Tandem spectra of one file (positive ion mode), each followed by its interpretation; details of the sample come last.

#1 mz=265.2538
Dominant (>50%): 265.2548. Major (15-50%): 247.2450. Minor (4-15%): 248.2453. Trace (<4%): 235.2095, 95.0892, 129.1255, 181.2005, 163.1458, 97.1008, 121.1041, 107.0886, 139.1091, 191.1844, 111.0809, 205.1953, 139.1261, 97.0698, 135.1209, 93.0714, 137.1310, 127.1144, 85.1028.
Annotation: Small ions: 111.0809 C7H11O+, 97.1008 C7H13+. RT = 467 s

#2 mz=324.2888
Dominant (>50%): 265.2527 [C18H33O+ (C2H5NO lost)], 283.2610 [C18H35O2+ (C2H3N lost)]. Major (15-50%): 247.2411 [C18H31+ (C2H7NO2 lost)], 266.2525, 185.1519 [C11H21O2+]. Minor (4-15%): 95.0831, 163.1486 [C12H19+], 284.2654, 153.1279 [C10H17O+], 177.1655, 213.1813, 109.1005 [C8H13+], 199.1699 [C12H23O2+], 121.1005 [C9H13+], 227.1986 [C14H27O2+ (C6H11N lost)], 135.1159 [C10H15+], 284.2891, 97.0634 [C6H9O+], 149.1332 [C11H17+], 209.1898 [C14H25O+], 241.2161 [C15H29O2+ (C5H9N lost)], 139.1092.
Annotation: Tentative composition C20H38NO2+. RT = 467 s

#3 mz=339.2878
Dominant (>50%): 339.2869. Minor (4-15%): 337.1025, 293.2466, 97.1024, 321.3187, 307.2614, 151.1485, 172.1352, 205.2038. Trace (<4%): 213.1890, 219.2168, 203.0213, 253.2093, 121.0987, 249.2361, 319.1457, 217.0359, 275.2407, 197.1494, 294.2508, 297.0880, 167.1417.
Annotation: Tentative composition C21H39O3+. This scan alone may not settle the call. RT = 469 s

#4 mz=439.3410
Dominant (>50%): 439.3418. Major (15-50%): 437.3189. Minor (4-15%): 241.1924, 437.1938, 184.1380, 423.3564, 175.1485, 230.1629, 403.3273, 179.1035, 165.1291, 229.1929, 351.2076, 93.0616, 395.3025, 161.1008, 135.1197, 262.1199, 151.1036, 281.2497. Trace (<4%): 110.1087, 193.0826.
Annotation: Tentative composition C24H48NaO5+. Another ion of the same compound would help confirm this. RT = 469 s

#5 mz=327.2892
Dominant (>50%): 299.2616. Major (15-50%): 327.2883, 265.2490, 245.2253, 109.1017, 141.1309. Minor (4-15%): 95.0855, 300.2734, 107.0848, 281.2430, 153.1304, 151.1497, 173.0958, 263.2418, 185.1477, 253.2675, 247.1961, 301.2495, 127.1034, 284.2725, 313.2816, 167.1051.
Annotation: The ion is C20H39O3+. This scan alone may not settle the call. Much of the strong signal is not assigned to this ion. RT = 470 s

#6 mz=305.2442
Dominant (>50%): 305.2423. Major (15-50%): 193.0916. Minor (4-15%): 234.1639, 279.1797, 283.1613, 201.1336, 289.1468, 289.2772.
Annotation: The ion is C18H34NaO2+. Another ion of the same compound would help confirm this. RT = 471 s

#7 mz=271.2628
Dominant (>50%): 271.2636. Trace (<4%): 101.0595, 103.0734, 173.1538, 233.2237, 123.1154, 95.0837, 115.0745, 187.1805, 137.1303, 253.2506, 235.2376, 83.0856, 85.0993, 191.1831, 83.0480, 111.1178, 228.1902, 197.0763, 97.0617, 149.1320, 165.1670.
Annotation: Losses from the precursor: H2O to 253.2506. Small ions: 83.0856 C6H11+. RT = 471 s

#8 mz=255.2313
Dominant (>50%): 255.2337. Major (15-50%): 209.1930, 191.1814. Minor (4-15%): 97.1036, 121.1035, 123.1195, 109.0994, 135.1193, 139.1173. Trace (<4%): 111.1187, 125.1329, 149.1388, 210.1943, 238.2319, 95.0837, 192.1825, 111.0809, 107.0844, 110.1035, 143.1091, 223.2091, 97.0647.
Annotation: Small ions: 125.1329 C9H17+, 111.0809 C7H11O+. RT = 471 s

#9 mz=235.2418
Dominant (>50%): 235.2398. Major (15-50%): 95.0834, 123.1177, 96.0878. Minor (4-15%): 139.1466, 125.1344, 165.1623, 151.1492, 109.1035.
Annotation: Tentative composition C17H31+. RT = 472 s

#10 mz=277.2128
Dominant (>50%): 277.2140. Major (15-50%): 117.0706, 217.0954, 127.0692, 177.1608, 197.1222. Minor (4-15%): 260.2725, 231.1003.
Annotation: The ion is C16H30NaO2+. Another ion of the same compound would help confirm this. RT = 473 s

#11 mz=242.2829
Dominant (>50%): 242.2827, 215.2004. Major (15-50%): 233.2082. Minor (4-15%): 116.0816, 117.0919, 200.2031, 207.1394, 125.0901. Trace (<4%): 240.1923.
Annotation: The ion is C16H36N+. This scan alone may not settle the call. Much of the strong signal is not assigned to this ion. RT = 474 s

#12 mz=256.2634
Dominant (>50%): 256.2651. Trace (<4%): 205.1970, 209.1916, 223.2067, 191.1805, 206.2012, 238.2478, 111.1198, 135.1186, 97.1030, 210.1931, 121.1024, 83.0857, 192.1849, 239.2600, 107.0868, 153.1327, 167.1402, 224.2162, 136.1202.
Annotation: Tentative composition C16H34NO+. This scan alone may not settle the call. RT = 474 s

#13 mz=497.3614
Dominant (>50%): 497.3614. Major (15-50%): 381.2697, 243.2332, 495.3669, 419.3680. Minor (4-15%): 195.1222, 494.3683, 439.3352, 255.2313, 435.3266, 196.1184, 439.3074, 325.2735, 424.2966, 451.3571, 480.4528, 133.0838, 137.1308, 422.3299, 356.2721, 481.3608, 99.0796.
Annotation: The ion is C30H50NaO4+. This scan alone may not settle the call. RT = 475 s

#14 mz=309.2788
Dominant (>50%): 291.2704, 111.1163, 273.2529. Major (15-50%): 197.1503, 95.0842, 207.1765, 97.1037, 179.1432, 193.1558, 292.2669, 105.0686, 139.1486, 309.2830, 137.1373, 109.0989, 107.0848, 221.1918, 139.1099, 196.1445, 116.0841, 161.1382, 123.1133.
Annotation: The ion is C20H37O2+. Much of the strong signal is not assigned to this ion. RT = 477 s

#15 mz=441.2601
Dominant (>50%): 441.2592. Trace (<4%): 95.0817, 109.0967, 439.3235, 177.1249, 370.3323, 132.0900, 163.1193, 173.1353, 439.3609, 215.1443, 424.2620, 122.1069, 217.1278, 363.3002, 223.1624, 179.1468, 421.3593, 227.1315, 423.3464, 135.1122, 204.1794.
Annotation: Tentative composition C25H38NaO5+. RT = 477 s

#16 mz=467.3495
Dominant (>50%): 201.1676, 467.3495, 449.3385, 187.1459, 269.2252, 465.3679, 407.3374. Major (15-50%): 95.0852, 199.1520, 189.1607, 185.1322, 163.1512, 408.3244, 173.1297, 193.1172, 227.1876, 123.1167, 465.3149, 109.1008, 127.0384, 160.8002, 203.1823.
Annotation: The ion is C31H47O3+. This scan alone may not settle the call. Much of the strong signal is not assigned to this ion. RT = 478 s

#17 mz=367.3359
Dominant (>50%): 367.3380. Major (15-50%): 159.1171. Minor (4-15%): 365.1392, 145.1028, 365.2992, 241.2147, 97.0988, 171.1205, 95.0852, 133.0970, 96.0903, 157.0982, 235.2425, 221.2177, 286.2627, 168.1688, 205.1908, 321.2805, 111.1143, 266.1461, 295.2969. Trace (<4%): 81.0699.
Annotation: The ion is C27H43+. This scan alone may not settle the call. RT = 480 s

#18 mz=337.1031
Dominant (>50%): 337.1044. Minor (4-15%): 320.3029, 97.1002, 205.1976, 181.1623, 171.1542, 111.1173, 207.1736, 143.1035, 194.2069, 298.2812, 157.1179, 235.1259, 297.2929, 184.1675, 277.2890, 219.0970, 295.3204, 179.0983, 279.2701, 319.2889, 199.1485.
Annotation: Tentative composition C18H18NaO5+. This scan alone may not settle the call. RT = 481 s

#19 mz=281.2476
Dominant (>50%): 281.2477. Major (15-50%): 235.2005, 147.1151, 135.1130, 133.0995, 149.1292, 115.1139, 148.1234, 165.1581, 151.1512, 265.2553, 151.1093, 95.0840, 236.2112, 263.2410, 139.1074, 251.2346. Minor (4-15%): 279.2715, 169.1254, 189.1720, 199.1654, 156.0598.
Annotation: Ion C18H33O2+, likely [M+H]+ of C18H32O2; structure open. Much of the strong signal is not assigned to this ion. RT = 481 s

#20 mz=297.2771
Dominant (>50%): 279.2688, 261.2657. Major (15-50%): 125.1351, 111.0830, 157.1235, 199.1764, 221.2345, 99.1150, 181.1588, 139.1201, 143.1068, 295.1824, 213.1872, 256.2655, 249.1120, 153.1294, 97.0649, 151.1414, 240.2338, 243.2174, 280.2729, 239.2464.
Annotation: Tentatively the lipid FA 19:1 (C19H36O2, [M+H]+). Much of the strong signal is not assigned to this ion. RT = 483 s

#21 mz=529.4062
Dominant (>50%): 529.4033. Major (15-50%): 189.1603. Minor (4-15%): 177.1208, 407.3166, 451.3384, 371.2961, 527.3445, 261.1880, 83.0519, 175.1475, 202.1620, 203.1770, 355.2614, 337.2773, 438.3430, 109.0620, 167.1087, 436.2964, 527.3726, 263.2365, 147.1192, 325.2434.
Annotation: Tentative composition C28H58NaO7+. Another ion of the same compound would help confirm this. RT = 483 s

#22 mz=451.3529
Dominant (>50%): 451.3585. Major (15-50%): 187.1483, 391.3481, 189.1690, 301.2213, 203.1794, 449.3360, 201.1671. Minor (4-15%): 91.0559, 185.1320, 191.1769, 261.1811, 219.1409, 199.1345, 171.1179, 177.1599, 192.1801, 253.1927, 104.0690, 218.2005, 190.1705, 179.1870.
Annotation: The ion is C31H47O2+. This scan alone may not settle the call. RT = 483 s

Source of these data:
Source: Homo sapiens
Acquired on: maXis
Preparation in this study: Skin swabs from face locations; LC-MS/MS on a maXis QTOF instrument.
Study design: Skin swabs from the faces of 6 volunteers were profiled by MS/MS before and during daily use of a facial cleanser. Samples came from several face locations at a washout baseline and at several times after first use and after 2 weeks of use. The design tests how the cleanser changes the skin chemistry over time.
Sample: treatment: Colgate facial cleanser; time: day 14, 24 hours after use; material: facial skin swab
Dataset: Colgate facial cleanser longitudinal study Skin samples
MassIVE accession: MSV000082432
